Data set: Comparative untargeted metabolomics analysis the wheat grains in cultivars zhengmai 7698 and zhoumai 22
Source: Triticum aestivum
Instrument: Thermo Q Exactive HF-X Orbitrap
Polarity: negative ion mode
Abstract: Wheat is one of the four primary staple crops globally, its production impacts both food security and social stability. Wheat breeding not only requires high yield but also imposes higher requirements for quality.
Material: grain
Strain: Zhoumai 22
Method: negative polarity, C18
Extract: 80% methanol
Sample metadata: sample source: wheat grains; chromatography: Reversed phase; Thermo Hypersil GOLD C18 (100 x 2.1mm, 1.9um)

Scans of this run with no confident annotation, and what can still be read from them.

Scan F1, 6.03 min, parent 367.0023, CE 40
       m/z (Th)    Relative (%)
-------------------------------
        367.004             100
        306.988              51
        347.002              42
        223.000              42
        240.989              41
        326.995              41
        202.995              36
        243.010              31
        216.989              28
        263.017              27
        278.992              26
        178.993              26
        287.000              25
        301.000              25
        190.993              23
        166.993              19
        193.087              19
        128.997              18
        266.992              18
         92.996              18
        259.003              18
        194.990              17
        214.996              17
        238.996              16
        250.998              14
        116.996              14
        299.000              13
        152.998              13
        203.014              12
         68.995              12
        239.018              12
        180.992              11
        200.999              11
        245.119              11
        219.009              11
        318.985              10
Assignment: Likely metal adduct ion. Estimated probability 0.60. The spectrum may be mixed.

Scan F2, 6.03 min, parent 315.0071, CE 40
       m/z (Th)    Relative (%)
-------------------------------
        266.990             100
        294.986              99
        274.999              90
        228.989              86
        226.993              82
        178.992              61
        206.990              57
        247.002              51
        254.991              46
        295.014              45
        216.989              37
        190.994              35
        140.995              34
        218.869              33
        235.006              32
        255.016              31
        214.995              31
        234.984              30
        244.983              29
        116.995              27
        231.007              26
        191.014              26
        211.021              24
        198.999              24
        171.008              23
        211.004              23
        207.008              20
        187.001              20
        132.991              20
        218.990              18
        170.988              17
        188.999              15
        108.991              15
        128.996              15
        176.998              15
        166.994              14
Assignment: Likely cobalt adduct ion: CoC7H16N2O6S-. Estimated probability 0.58. The spectrum may be mixed.

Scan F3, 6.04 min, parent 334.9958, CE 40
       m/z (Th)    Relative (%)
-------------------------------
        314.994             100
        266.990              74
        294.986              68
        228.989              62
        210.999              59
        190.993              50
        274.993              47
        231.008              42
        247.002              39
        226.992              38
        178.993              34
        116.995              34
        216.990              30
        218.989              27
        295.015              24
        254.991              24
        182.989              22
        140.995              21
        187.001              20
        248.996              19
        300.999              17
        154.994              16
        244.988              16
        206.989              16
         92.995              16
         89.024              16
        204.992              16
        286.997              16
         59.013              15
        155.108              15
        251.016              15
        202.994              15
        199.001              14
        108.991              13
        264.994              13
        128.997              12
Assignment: No annotation. The spectrum may be mixed.

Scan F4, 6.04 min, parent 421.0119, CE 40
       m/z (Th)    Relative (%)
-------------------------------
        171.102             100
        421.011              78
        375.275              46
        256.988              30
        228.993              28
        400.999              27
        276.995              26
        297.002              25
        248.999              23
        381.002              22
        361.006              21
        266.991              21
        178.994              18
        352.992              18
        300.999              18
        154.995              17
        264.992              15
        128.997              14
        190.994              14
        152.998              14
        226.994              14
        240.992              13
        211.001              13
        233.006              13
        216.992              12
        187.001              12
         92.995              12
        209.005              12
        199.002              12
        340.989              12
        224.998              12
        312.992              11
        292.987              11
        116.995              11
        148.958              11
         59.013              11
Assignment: Not annotated. The spectrum may be mixed.

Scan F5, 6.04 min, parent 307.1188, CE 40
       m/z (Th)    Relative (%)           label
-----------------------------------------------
        175.039             100      C10H7O3-
        134.036              98      C8H6O2-•
        266.991              85
        193.050              77      C10H9O4-
        307.118              59     precursor
        216.989              41
        160.016              41
        286.999              36
        247.003              22
        218.987              19
        226.993              17
        238.992              16
        131.070              16      C6H11O3-
        190.993              15
        173.003              13
        240.990              13
        102.956              12
        152.996              11
        216.011              10
        149.060               9       C9H9O2-
        154.992               8
        278.991               8
        202.995               8
        178.995               8
        116.995               7
        161.024               7       C9H5O3-
         92.995               7
        133.029               6       C8H5O2-
        222.999               6
        117.034               6        C8H5O-
        140.995               6
        259.002               6
        170.989               5
        142.992               5
        199.001               5
        206.989               5
Assignment: Tentatively COc1cc(C=CC(=O)OCCCCCC(=O)O)ccc1O or a related isomer (C16H20O6, [M-H]-). Estimated probability 0.51. The spectrum may be mixed.
Possible structures for C16H20O6 [M-H]- (probability): COc1cc(C=CC(=O)OCCCCCC(=O)O)ccc1O, p=14%; not listed, p=86%

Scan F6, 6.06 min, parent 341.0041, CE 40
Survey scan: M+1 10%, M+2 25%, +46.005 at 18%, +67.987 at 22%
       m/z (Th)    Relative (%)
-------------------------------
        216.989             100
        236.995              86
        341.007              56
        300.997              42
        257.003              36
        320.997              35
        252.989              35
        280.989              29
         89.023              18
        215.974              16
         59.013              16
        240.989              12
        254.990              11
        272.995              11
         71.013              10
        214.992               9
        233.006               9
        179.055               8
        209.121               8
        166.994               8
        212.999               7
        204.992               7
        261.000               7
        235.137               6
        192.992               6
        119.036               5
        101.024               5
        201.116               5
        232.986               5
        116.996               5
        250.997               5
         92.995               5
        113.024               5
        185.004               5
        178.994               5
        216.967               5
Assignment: No annotation.

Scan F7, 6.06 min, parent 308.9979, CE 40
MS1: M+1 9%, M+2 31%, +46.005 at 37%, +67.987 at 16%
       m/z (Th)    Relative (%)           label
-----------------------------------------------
        204.989             100   C3H3F5NaO3-
        308.995              93     precursor
        240.988              64 C6H3F5NaO3- (CH2F2O lost)
        268.988              61
        224.995              59
        288.996              56
        248.997              27 C7H3F6O3- (H2FNaO lost)
        228.993              21 C4H3F6O4- (C3H2FNa lost)
        200.997              18     C6H2F5O2-
        245.003              16 C5H4F7O3- (C2HNaO lost)
        202.993              16
        221.004              13 C6H3F6O2- (CH2FNaO2 lost)
        180.990              12      C6HF4O2-
        154.992               9
        173.002               9      C5H2F5O-
        104.953               9
        218.988               8
        260.998               8 C5H4F7O4- (C2HNa lost)
        300.991               8
        242.990               8
        238.997               6
        229.011               6
        185.004               6     C3H3F6O2-
        289.024               6
        182.989               5
        116.996               5    C2H3FNaO3-
         92.996               5
        223.002               5 C5H4F5O4- (C2HF2Na lost)
        178.994               5
        152.997               5   C2H4F2NaO4-
        209.006               5
        216.991               4 C6H2F5O3- (CH3F2NaO lost)
        232.985               4 C4H3F5NaO4- (C3H2F2 lost)
        192.992               4
        190.994               4
        140.996               4
Assignment: Best ion formula, uncertain: C7H5F7NaO4-. Another ion of the same compound would help confirm this. Estimated probability 0.58.

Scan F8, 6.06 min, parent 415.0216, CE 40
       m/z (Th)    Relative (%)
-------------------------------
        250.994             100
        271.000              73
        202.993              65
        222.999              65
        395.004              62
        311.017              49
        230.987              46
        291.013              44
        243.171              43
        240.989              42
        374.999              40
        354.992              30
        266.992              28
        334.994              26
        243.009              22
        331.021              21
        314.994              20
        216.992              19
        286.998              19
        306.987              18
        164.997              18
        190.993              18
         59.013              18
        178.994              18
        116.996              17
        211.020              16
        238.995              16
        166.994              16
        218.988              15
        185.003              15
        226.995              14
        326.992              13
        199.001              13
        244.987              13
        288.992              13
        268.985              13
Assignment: Formula candidates: C16H10F3N2O6S- (80% of fragment height); C11H16N2O11PS- (81% of fragment height). The spectrum may be mixed.

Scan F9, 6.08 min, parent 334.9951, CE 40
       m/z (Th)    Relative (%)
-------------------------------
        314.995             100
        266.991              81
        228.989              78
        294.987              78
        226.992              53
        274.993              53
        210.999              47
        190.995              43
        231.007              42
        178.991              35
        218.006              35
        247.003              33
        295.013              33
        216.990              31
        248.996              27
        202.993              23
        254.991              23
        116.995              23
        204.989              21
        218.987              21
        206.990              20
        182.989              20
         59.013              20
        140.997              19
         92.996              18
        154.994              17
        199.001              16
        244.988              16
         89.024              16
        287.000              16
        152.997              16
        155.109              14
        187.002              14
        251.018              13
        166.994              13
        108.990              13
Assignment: Unassigned. The spectrum may be mixed.

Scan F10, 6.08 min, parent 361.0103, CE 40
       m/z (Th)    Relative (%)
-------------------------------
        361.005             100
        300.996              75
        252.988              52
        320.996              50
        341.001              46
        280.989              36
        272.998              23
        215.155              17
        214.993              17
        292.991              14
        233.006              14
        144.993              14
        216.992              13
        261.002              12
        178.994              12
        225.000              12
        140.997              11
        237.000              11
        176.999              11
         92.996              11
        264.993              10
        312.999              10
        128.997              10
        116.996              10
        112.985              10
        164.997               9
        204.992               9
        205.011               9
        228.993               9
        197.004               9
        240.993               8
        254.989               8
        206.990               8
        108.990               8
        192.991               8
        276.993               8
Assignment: Mass differences fit HF to 341.001. The spectrum may be mixed.

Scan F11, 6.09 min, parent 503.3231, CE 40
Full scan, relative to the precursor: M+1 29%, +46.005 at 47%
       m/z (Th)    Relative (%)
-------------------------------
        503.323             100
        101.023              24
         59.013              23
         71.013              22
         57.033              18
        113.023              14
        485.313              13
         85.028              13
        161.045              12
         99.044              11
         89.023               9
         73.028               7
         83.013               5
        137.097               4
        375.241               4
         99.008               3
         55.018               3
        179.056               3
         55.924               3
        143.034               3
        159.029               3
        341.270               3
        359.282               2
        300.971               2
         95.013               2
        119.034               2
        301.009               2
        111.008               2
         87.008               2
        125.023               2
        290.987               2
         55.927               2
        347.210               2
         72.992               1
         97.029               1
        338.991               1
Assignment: Not annotated.

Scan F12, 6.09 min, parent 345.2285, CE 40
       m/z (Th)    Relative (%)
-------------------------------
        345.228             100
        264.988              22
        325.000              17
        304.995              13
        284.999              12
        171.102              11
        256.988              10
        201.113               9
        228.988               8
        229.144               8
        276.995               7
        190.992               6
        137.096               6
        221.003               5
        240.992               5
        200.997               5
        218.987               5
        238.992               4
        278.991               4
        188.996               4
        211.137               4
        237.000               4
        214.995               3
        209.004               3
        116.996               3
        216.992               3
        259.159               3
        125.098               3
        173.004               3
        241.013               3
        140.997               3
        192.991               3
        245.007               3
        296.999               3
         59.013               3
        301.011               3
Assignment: Unassigned. The spectrum may be mixed.

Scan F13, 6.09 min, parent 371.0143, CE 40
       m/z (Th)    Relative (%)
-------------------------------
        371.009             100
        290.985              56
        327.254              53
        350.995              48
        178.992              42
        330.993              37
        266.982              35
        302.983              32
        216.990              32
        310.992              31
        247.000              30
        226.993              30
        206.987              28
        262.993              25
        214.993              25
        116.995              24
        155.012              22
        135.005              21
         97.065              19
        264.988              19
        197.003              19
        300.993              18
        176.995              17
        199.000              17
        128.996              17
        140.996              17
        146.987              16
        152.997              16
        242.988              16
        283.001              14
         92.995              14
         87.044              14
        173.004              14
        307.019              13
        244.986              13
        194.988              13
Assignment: Not annotated. The spectrum may be mixed.

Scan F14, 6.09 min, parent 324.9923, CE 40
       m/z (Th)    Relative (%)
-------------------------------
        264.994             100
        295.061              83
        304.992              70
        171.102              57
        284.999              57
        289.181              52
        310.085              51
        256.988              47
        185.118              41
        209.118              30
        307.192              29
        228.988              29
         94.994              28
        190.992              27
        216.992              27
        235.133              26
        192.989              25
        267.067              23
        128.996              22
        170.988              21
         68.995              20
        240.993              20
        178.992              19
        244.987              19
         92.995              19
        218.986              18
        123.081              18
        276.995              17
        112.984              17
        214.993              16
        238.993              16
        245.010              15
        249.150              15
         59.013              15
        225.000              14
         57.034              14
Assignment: Unknown. The spectrum may be mixed.

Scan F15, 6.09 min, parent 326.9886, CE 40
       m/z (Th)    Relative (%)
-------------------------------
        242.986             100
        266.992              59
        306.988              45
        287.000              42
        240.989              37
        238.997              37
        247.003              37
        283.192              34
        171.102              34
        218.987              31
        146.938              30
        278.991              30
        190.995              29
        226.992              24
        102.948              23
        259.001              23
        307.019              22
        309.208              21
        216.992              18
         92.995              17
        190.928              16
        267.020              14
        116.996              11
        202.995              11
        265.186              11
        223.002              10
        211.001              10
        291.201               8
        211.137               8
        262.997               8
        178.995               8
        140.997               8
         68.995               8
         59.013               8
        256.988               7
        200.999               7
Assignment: Unassigned. The spectrum may be mixed.
